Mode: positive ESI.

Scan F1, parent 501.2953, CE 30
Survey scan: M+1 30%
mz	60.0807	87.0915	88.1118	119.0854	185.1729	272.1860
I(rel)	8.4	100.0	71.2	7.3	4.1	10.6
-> By mass alone: 119.0854 C9H11+, 88.1118 C5H14N+, 87.0915 C4H11N2+, 60.0807 C3H10N+. Candidate ion formulas, none certain: C28H41N2O6+ (score 0.47, explains 65%). Retention 0.7 min.

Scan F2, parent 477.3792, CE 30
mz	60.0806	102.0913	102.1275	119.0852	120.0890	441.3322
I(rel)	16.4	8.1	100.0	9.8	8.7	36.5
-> By mass alone: 119.0852 C9H11+, 102.1275 C6H16N+, 102.0913 C5H12NO+, 60.0806 C3H10N+. The spectrum may be mixed. Retention 0.7 min.

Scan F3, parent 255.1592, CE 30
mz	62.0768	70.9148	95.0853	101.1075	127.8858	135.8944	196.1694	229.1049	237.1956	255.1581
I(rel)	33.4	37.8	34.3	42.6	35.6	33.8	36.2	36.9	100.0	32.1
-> Tentative composition C14H23O4+. A better scan would help confirm this. The spectrum may be mixed. Retention 0.7 min.

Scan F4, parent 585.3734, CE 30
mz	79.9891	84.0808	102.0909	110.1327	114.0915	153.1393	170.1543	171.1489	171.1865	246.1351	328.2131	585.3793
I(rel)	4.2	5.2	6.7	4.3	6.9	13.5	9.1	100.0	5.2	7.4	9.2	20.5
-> By mass alone: 171.1489 C9H19N2O+, 114.0915 C6H12NO+, 102.0909 C5H12NO+, 84.0808 C5H10N+. The spectrum may be mixed. Retention 0.7 min.

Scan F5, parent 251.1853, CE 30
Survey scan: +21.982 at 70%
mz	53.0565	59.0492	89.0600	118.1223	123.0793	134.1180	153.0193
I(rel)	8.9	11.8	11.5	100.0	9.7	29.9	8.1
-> Composition C12H27O5+; not identified further. A better scan would help confirm this. Much of the strong signal is not assigned to this ion. Retention 0.7 min.

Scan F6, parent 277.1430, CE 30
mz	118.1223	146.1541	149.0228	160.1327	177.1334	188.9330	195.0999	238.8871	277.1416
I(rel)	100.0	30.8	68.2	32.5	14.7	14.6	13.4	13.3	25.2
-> Composition C16H21O4+; not identified further. A better scan would help confirm this. Much of the strong signal is not assigned to this ion. Retention 0.7 min.

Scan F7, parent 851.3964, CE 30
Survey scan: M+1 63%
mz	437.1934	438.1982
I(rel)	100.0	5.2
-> Tentative composition C48H60NaO12+. Estimated probability 0.62. Retention 0.7 min.
Peak formulas, by exact mass: 437.1934 C24H30NaO6+

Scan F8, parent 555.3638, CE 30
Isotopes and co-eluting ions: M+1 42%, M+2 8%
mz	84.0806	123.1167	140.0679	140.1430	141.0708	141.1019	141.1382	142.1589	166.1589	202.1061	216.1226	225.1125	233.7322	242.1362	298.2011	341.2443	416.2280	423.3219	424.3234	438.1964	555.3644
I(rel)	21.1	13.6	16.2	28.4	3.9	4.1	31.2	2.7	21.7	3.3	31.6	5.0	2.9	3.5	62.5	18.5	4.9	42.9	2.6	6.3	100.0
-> Ion C29H51N2O8+, likely [M+H]+ of C29H50N2O8; structure open. A better scan would help confirm this. Estimated probability 0.83. Retention 0.7 min.
Peak formulas, by exact mass: 555.3644 precursor; 423.3219 C24H43N2O4+; 416.2280 C20H34NO8+; 298.2011 C16H28NO4+; 225.1125 C12H17O4+; 216.1226 C10H18NO4+; 202.1061 C9H16NO4+; 166.1589 C11H20N+; 142.1589 C9H20N+; 141.1382 C8H17N2+; 141.1019 C7H13N2O+; 140.1430 C9H18N+; 123.1167 C9H15+; 84.0806 C5H10N+

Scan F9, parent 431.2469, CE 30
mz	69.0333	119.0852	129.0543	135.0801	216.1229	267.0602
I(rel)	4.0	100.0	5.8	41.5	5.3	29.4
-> Composition C21H36NO8+; not identified further. What was isolated is the M+1 isotope of that ion. Estimated probability 0.96. Retention 0.7 min.

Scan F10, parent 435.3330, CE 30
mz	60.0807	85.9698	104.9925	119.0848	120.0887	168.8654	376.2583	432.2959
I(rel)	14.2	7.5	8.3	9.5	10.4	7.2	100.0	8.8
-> Losses from the precursor: C3H9N to 376.2583. By mass alone: 60.0807 C3H10N+. Candidate ion formulas, none certain: C24H43N4O3+ (score 0.33, explains 54%). Retention 0.7 min.

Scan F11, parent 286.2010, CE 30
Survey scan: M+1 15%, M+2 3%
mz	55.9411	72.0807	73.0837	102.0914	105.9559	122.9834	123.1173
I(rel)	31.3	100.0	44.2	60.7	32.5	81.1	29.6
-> Composition C15H28NO4+; not identified further. A better scan would help confirm this. Estimated probability 0.98. Retention 0.7 min.
Peak formulas, by exact mass: 123.1173 C9H15+; 102.0914 C5H12NO+; 72.0807 C4H10N+

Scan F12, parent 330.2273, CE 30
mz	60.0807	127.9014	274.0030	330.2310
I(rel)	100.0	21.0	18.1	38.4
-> Tentative composition C17H32NO5+. Estimated probability 0.80. The spectrum may be mixed. Retention 0.7 min.
Possible structures (probability): C[N+](C)(C)CC(O)(CC(=O)O)C(=O)CCCCCCCCC=O as [M]+, p=0.09; C[N+](C)(C)CC(O)(CC(=O)[O-])C(=O)CCCCCCCCC=O as [M+H]+, p=0.03; something else, p=0.88
Peak formulas, by exact mass: 60.0807 C3H10N+

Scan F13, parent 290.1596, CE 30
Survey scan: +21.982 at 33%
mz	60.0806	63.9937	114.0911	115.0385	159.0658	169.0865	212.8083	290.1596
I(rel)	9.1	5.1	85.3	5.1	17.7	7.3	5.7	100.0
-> Tentative composition C13H24NO6+. Estimated probability 0.69. Retention 0.8 min.
Peak formulas, by exact mass: 290.1596 precursor; 169.0865 C9H13O3+; 159.0658 C7H11O4+; 115.0385 C5H7O3+; 114.0911 C6H12NO+; 60.0806 C3H10N+

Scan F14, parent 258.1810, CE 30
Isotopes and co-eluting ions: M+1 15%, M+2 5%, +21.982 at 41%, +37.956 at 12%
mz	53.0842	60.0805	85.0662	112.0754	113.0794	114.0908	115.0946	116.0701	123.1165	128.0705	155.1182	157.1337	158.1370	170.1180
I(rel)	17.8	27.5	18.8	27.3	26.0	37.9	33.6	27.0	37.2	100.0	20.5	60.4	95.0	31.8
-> Tentative composition C12H24N3O3+. A better scan would help confirm this. Estimated probability 0.75. Retention 0.8 min.
Peak formulas, by exact mass: 170.1180 C9H16NO2+; 157.1337 C8H17N2O+; 155.1182 C8H15N2O+; 128.0705 C6H10NO2+; 123.1165 C9H15+; 116.0701 C5H10NO2+; 114.0908 C6H12NO+; 112.0754 C6H10NO+; 60.0805 C3H10N+

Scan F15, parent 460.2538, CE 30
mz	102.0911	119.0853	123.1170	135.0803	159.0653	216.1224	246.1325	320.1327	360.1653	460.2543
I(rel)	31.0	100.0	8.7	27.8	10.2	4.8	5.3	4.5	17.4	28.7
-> Candidate ion formulas, none certain: C22H38NO9+ (score 0.91, explains 91%). Under C22H38NO9+: fragment formulas: 360.1653 C16H26NO8+, 320.1327 C13H22NO8+, 246.1325 C11H20NO5+, 216.1224 C10H18NO4+, 159.0653 C7H11O4+, 135.0803 C9H11O+, 123.1170 C9H15+, 119.0853 C9H11+. The spectrum may be mixed. Retention 0.8 min.

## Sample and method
Sample origin: Caenorhabditis elegans
Instrument: Thermo Orbitrap ID-X Tribrid
Material: whole worms (day 1 adults)
Time: day 1 adult
Method: positive mode lipidomics, C18
Medium: NGM plates with OP50, 51 mM NaCl
Genotype: osm-8(dr170) mutant
This injection: sample source: C.Elegans tissue
Data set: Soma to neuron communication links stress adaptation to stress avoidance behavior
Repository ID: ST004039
